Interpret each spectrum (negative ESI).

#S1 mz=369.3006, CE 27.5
- 61.9884 [0.05]
- 105.0193 [0.04] C3H5O4-
- 307.3005 [0.58] C21H39O- (loss of CH2O3)
- 308.3044 [0.09]
- 311.1685 [0.04]
- 351.2897 [0.19]
- 352.2936 [0.02]
- 369.3011 [1.00] C22H41O4- precursor
Annotation: [M-H]- of C22H42O4; probably Docosanedioate, O=C(O)CCCCCCCCCCCCCCCCCCCCC(=O)O or a near isomer.
Possible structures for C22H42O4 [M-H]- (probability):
Docosanedioate, O=C(O)CCCCCCCCCCCCCCCCCCCCC(=O)O, p=0.73
something else, p=0.27

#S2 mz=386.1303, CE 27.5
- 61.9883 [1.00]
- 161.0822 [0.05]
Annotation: Ranked ion formulas (unconfirmed): C13H24NO12- (90% of fragment height).

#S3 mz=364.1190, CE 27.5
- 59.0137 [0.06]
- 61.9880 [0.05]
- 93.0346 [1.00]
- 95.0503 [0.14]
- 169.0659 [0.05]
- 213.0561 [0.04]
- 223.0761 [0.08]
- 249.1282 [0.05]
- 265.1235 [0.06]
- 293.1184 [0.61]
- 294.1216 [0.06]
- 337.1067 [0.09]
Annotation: Fragments with one fitting formula: 95.0503 C6H7O-, 93.0346 C6H5O-, 59.0137 C2H3O2-. Commonly read as 93.0346 (phenolate), though other structures fit. Ranked ion formulas (unconfirmed): C13H22N3O7S- (76% of fragment height).

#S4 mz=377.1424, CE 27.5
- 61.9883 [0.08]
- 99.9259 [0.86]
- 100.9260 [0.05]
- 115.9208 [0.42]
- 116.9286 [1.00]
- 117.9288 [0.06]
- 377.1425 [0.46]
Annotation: Probably not a sample metabolite as such: iron adduct ion, FeC16H32NO3Cl-.

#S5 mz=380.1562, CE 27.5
- 59.0138 [0.16] C2H3O2-
- 69.9217 [0.03]
- 71.0138 [0.31] C3H3O2-
- 71.0502 [0.07] C4H7O-
- 85.0295 [0.03] C4H5O2-
- 88.0404 [0.06] C3H6NO2-
- 89.0245 [0.08] C3H5O3-
- 101.0245 [0.08] C4H5O3-
- 113.0245 [0.04] C5H5O3-
- 119.0350 [0.02] C4H7O4-
- 146.0824 [0.59] C6H12NO3-
- 308.1347 [0.06]
- 362.1461 [0.02] C15H24NO9- (loss of H2O)
- 380.1560 [1.00] C15H26NO10- precursor
Annotation: [M-H]- of C15H27NO10; probably CC(C)(COC1OC(CO)C(O)C(O)C1O)C(O)C(=O)NCCC(=O)O or a near isomer. Likely class: Fatty Acyls.
Possible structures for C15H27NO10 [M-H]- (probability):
CC(C)(COC1OC(CO)C(O)C(O)C1O)C(O)C(=O)NCCC(=O)O, p=0.71
something else, p=0.29

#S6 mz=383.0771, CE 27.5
- 59.0139 [0.04] C2H3O2-
- 117.0346 [0.06] C8H5O-
- 283.0613 [0.04] C16H11O5-
- 295.0614 [0.06] C17H11O5- (loss of C3H4O3)
- 296.0684 [0.06]
- 297.0766 [0.13]
- 309.0758 [0.04]
- 311.0560 [0.03] C17H11O6- (loss of C3H4O2)
- 323.0569 [0.04] C18H11O6- (loss of C2H4O2)
- 325.0714 [0.05]
- 328.0593 [0.06] C17H12O7-•
- 337.0718 [0.06] C19H13O6- (loss of CH2O2)
- 365.0662 [0.10]
- 383.0770 [1.00] C20H15O8- precursor
Annotation: Composition C20H15O8-; not identified further.

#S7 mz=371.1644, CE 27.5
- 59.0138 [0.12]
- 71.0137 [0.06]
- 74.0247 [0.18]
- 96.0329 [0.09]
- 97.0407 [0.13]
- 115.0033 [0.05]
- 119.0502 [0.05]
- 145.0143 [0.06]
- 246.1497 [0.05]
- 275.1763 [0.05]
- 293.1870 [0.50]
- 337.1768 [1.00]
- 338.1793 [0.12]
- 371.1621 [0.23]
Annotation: Precursor loses H2S to 337.1768. Fragments with one fitting formula: 97.0407 C4H5N2O-, 74.0247 C2H4NO2-, 71.0137 C3H3O2-, 59.0138 C2H3O2-. Commonly read as 74.0247 (glycinate), though other structures fit. Ranked ion formulas (unconfirmed): C17H27N2O5S- (62% of fragment height).

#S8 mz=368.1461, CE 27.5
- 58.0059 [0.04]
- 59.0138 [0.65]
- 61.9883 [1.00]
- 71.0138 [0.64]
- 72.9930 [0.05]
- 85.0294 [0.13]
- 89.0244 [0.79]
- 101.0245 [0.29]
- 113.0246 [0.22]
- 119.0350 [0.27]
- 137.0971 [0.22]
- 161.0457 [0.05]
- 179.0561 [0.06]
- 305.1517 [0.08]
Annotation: Ranked ion formulas (unconfirmed): C16H22N3O7- (98% of fragment height). Under C16H22N3O7-: main product ions: 179.0561 C6H11O6-, 161.0457 C6H9O5-, 137.0971 C9H13O-, 119.0350 C4H7O4-, 113.0246 C5H5O3-, 101.0245 C4H5O3-, 89.0244 C3H5O3-, 85.0294 C4H5O2-, 72.9930 C2HO3-, 71.0138 C3H3O2-, 59.0138 C2H3O2-.

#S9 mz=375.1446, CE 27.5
- 59.0138 [0.09] C2H3O2-
- 121.0297 [0.14] C7H5O2-
- 122.0376 [0.09]
- 146.0372 [0.05]
- 149.0245 [1.00] C8H5O3-
- 150.0324 [0.61] C8H6O3-•
- 164.0480 [0.20] C9H8O3-•
- 165.0557 [0.73] C9H9O3-
- 179.0711 [0.08] C10H11O3-
- 195.0663 [0.29] C10H11O4-
- 312.1002 [0.24] C18H16O5-•
- 327.1238 [0.75] C19H19O5- (loss of CH4O2)
- 328.1268 [0.10]
- 341.1178 [0.06]
Annotation: Tentatively COc1cc(C(O)C(CO)Oc2ccc(C=CCO)cc2OC)ccc1O (C20H24O7, [M-H]-).
Possible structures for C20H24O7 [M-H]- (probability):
COc1cc(C(O)C(CO)Oc2ccc(C=CCO)cc2OC)ccc1O, p=0.52
COc1cc(C=CCO)ccc1Oc1ccc(C(O)C(O)CO)cc1OC, p=0.05
COc1cc(C(O)C(CO)Oc2cccc(OC)c2C=CCO)ccc1O, p=0.05
something else, p=0.38

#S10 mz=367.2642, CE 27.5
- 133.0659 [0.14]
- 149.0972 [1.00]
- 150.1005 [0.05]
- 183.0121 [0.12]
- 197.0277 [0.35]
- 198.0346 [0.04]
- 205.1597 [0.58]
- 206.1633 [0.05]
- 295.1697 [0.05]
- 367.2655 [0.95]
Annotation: Fragments with one fitting formula: 149.0972 C10H13O-, 133.0659 C9H9O-.

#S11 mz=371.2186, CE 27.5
- 59.0138 [0.08] C2H3O2-
- 81.0346 [0.18] C5H5O-
- 83.0503 [0.53] C5H7O-
- 100.0768 [0.15] C5H10NO-
- 123.0452 [0.12] C7H7O2-
- 130.0873 [0.04] C6H12NO2-
- 167.0350 [0.33] C8H7O4-
- 191.0351 [0.06] C10H7O4-
- 199.1816 [0.12] C11H23N2O-
- 209.0459 [0.03]
- 225.1612 [0.12] C12H21N2O2-
- 243.1711 [0.33] C12H23N2O3-
- 353.2085 [0.09] C18H29N2O5- (loss of H2O)
- 371.2185 [1.00] C18H31N2O6- precursor
Annotation: Tentatively O=C(O)CCCCC(=O)NCCCCCCNC(=O)CCCCC(=O)O (C18H32N2O6, [M-H]-).
Possible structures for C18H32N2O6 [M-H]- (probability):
O=C(O)CCCCC(=O)NCCCCCCNC(=O)CCCCC(=O)O, p=0.59
something else, p=0.41

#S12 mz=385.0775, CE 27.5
- 57.0345 [0.14] C3H5O-
- 59.0138 [0.07] C2H3O2- acetate or sugar cross-ring ion
- 71.0139 [0.04] C3H3O2-
- 85.0295 [1.00] C4H5O2-
- 96.9600 [0.06]
- 129.0195 [0.07] C5H5O4-
- 134.0374 [0.05]
- 147.0300 [0.08] C5H7O5-
- 191.0199 [0.24] C6H7O7- (piece *C(C(=O)O)C(O)C(O)C(O)C(=O)O)
- 209.0303 [0.13] C6H9O8- (piece *OC(C(=O)O)C(O)C(O)C(O)C(=O)O)
- 223.0459 [0.05] C7H11O8-
Annotation: Likely O-Feruloylgalactaric acid, COc1cc(C=CC(=O)OC(C(=O)O)C(O)C(O)C(O)C(=O)O)ccc1O (C16H18O11, [M-H]-).
Possible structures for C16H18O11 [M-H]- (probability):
O-Feruloylgalactaric acid, COc1cc(C=CC(=O)OC(C(=O)O)C(O)C(O)C(O)C(=O)O)ccc1O, p=0.82
something else, p=0.18

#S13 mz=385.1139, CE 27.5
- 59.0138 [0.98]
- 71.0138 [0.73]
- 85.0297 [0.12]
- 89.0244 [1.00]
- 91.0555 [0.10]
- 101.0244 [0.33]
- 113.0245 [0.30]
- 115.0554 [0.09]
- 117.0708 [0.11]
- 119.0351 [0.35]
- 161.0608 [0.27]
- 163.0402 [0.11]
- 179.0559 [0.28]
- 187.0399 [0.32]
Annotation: Fragments with one fitting formula: 119.0351 C4H7O4-, 117.0708 C9H9-, 115.0554 C9H7-, 113.0245 C5H5O3-, 101.0244 C4H5O3-, 91.0555 C7H7-, 89.0244 C3H5O3-, 85.0297 C4H5O2-, 71.0138 C3H3O2-, 59.0138 C2H3O2-. Commonly read as 113.0245 (hexuronic acid or hexose fragment), 89.0244 (lactate), though other structures fit.

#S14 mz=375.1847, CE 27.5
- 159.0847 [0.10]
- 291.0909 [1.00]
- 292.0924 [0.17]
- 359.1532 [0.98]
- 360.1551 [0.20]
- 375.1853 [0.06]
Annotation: Ranked ion formulas (unconfirmed): C18H31O6S- (58% of fragment height); C21H28ClN2O2- (52% of fragment height).

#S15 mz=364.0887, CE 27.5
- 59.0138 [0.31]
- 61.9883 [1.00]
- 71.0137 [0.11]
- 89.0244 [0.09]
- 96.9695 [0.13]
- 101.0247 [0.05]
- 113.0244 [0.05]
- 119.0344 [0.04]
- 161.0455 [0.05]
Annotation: Fragments with one fitting formula: 101.0247 C4H5O3-, 89.0244 C3H5O3-, 71.0137 C3H3O2-, 59.0138 C2H3O2-.

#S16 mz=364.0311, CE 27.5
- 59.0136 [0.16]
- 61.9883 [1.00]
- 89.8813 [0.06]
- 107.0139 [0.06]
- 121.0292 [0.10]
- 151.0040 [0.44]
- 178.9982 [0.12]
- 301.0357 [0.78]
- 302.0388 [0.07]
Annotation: Fragments with one fitting formula: 59.0136 C2H3O2-.

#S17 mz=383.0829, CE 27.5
- 59.0138 [0.04] C2H3O2-
- 85.0295 [0.09] C4H5O2-
- 191.0561 [1.00] C7H11O6-
- 192.0597 [0.04]
Annotation: Best ion formula, uncertain: C13H19O13-.

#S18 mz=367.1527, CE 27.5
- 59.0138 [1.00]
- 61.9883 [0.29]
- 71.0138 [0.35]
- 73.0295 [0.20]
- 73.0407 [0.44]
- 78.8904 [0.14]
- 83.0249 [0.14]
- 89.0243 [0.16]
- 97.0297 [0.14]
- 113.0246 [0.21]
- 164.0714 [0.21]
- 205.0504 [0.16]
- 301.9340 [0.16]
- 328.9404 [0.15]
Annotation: Fragments with one fitting formula: 113.0246 C5H5O3-, 97.0297 C5H5O2-, 89.0243 C3H5O3-, 83.0249 C3H3N2O-, 73.0407 C2H5N2O-, 73.0295 C3H5O2-, 71.0138 C3H3O2-, 59.0138 C2H3O2-. Commonly read as 113.0246 (hexuronic acid or hexose fragment), 89.0243 (lactate), though other structures fit. Ranked ion formulas (unconfirmed): C18H19N6O3- (77% of fragment height).

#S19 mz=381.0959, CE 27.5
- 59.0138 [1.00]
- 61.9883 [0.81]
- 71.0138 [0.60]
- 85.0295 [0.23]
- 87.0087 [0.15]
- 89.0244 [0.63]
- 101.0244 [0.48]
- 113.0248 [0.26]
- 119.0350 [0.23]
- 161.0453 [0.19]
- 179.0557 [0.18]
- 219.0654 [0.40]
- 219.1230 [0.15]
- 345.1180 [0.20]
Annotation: Fragments with one fitting formula: 113.0248 C5H5O3-, 101.0244 C4H5O3-, 89.0244 C3H5O3-, 87.0087 C3H3O3-, 85.0295 C4H5O2-, 71.0138 C3H3O2-, 59.0138 C2H3O2-. Commonly read as 113.0248 (hexuronic acid or hexose fragment), 89.0244 (lactate), though other structures fit.

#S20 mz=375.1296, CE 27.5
- 59.0138 [1.00] C2H3O2-
- 138.0323 [0.06]
- 153.0558 [0.68] C8H9O3-
Annotation: [M+CH3COO]- of C14H20O8; probably vanilloloside, COc1cc(CO)ccc1OC1OC(CO)C(O)C(O)C1O or a near isomer.
Possible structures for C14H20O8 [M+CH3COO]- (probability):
vanilloloside, COc1cc(CO)ccc1OC1OC(CO)C(O)C(O)C1O, p=0.87
something else, p=0.13

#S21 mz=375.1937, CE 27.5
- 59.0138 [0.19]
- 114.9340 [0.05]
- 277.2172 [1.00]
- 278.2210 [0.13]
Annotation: Precursor loses H3PO4 to 277.2172. Ranked ion formulas (unconfirmed): C18H32O6P- (51% of fragment height). Top candidate: [M-H]- of C18H33O6P. Under C18H32O6P-: fragment formulas: 277.2172 C18H29O2-, 59.0138 C2H3O2-.

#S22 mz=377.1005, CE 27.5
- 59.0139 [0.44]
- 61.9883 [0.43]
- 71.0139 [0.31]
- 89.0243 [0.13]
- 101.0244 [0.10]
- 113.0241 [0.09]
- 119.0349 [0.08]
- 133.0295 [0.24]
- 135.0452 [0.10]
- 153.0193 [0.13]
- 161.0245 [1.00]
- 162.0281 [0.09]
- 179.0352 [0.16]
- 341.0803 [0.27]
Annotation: Precursor loses 2 H2O to 341.0803. Fragments with one fitting formula: 101.0244 C4H5O3-, 89.0243 C3H5O3-, 71.0139 C3H3O2-, 59.0139 C2H3O2-.

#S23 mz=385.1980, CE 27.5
- 61.9883 [1.00]
- 130.0871 [0.04] C6H12NO2-
Annotation: Best ion formula, uncertain: C18H29N2O7-.

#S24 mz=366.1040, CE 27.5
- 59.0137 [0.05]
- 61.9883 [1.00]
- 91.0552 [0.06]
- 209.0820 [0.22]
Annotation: Ranked ion formulas (unconfirmed): C13H20NO11- (96% of fragment height). Under C13H20NO11-: assigned ions: 209.0820 C11H13O4-, 91.0552 C7H7-, 59.0137 C2H3O2-.

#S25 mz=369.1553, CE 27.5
- 59.0138 [0.09] C2H3O2-
- 71.0139 [0.14] C3H3O2-
- 85.0295 [0.28] C4H5O2-
- 87.0088 [0.39] C3H3O3-
- 115.0038 [0.31] C4H3O4-
- 129.0194 [0.05] C5H5O4-
- 157.0143 [0.33] C6H5O5-
- 175.0247 [0.19] C6H7O6-
- 183.1391 [0.09] C11H19O2-
- 211.1340 [1.00] C12H19O3-
- 212.1372 [0.08]
- 369.1542 [0.26] C18H25O8- precursor
Annotation: Best ion formula, uncertain: C18H25O8-.

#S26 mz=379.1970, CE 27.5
- 59.0138 [0.95] C2H3O2-
- 69.0346 [0.08] C4H5O-
- 71.0138 [0.16] C3H3O2-
- 73.0295 [0.07] C3H5O2-
- 83.0139 [0.04] C4H3O2-
- 85.0295 [0.09] C4H5O2-
- 99.0090 [0.04] C4H3O3-
- 101.0244 [0.15] C4H5O3-
- 113.0244 [0.06] C5H5O3-
- 161.0453 [0.05] C6H9O5-
- 319.1751 [0.06]
- 379.1971 [1.00] C17H31O9- precursor
Annotation: C17H31O9-; most likely C17H32O9 as [M-H]-. No structure assigned.
Possible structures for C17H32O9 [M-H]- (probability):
CC(CCCCCCC(O)CC(=O)O)OC1OC(CO)C(O)C(O)C1O (in silico), p=0.06
O=C(O)CC(O)CCCCCCCCOC1OC(CO)C(O)C(O)C1O (in silico), p=0.04
something else, p=0.90

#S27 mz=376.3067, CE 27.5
- 59.0138 [1.00] C2H3O2-
Annotation: Best ion formula, uncertain: C20H42NO5-.

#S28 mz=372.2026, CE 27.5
- 59.0137 [1.00] C2H3O2-
- 61.9882 [0.52]
- 120.0538 [0.33]
- 178.0208 [0.31]
Annotation: Best ion formula, uncertain: C18H30NO7-.

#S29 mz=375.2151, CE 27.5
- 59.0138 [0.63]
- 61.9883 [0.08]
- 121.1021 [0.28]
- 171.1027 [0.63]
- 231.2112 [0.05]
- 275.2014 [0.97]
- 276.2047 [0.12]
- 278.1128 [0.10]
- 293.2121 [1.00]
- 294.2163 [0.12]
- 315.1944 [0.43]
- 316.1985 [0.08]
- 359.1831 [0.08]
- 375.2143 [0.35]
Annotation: Precursor loses C2H4O2 to 315.1944. Fragments with one fitting formula: 171.1027 C9H15O3-, 121.1021 C9H13-, 59.0138 C2H3O2-.

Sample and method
Species named by the depositors: Arundina graminifolia
Mass spectrometer: Q Exactive
Data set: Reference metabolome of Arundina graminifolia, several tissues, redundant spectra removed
